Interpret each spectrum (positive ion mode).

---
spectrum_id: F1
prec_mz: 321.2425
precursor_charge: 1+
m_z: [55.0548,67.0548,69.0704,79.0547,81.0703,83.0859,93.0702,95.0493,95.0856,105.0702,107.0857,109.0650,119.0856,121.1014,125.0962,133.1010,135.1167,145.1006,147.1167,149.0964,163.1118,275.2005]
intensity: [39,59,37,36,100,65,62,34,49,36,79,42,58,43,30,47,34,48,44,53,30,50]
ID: By mass alone: 163.1118 C11H15O+, 149.0964 C10H13O+, 147.1167 C11H15+, 125.0962 C8H13O+, 119.0856 C9H11+, 109.0650 C7H9O+, 107.0857 C8H11+, 105.0702 C8H9+, 95.0856 C7H11+, 95.0493 C6H7O+, 93.0702 C7H9+, 83.0859 C6H11+, 81.0703 C6H9+, 79.0547 C6H7+, 69.0704 C5H9+, 67.0548 C5H7+, 55.0548 C4H7+. Observed at 4.5 min.

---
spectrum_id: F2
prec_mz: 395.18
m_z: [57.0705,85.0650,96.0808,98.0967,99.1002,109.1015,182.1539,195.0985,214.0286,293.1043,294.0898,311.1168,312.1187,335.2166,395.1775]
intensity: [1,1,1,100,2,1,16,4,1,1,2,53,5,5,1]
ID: By mass alone: 98.0967 C6H12N+. Observed at 4.6 min.

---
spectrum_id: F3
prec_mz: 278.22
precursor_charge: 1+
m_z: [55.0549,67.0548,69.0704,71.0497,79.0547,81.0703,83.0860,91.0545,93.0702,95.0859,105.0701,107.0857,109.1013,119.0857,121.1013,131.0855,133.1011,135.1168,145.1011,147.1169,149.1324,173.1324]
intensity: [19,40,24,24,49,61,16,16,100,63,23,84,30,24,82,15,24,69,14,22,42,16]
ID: Tentative composition C18H29O2+. The selected precursor is its M+1 isotope peak. Estimated probability 0.59. Observed at 4.5 min.

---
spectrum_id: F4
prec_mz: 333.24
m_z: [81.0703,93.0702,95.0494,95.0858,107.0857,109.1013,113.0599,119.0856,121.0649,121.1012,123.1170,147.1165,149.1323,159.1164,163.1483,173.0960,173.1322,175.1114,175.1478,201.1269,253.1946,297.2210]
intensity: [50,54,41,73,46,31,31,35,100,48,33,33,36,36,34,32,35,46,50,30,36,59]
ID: By mass alone: 163.1483 C12H19+, 159.1164 C12H15+, 149.1323 C11H17+, 123.1170 C9H15+, 121.0649 C8H9O+, 119.0856 C9H11+, 113.0599 C6H9O2+, 109.1013 C8H13+, 107.0857 C8H11+, 95.0858 C7H11+, 95.0494 C6H7O+, 93.0702 C7H9+, 81.0703 C6H9+. Observed at 4.6 min.

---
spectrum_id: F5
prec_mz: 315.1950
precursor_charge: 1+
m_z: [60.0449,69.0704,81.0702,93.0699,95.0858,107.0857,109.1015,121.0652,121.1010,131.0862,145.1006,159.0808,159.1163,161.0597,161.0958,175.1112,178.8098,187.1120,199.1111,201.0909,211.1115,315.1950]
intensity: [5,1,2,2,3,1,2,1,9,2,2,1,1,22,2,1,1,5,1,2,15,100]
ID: By mass alone: 131.0862 C10H11+, 121.0652 C8H9O+, 109.1015 C8H13+, 107.0857 C8H11+, 95.0858 C7H11+, 93.0699 C7H9+, 81.0702 C6H9+, 69.0704 C5H9+, 60.0449 C2H6NO+. Observed at 4.6 min.

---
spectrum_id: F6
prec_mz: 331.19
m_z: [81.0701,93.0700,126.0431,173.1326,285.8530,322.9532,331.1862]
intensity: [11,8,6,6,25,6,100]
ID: By mass alone: 173.1326 C13H17+, 93.0700 C7H9+, 81.0701 C6H9+. Observed at 4.6 min.

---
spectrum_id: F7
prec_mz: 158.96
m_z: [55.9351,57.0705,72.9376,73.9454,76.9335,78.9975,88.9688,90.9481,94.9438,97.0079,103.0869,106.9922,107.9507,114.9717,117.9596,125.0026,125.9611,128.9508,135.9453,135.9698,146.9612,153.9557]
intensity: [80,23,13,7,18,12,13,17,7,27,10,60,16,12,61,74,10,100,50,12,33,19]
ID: Reads as inorganic or metal-containing ion. Estimated probability 0.80. Observed at 4.6 min.

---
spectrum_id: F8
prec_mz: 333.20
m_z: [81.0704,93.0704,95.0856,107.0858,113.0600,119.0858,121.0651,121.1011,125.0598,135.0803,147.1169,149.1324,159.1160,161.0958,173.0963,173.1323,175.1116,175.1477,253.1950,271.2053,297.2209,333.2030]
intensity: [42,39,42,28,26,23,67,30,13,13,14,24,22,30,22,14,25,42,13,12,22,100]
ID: By mass alone: 173.1323 C13H17+, 149.1324 C11H17+, 147.1169 C11H15+, 135.0803 C9H11O+, 125.0598 C7H9O2+, 121.0651 C8H9O+, 119.0858 C9H11+, 113.0600 C6H9O2+, 107.0858 C8H11+, 95.0856 C7H11+, 93.0704 C7H9+, 81.0704 C6H9+. Observed at 4.6 min.

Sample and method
Source: Euphorbiaceae
MS platform: Q-Exactive Plus
Preparation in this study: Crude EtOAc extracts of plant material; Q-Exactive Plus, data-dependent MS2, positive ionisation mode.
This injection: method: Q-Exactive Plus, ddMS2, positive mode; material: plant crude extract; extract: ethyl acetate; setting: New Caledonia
Project: New Caledonian Euphorbiaceae part1
Repository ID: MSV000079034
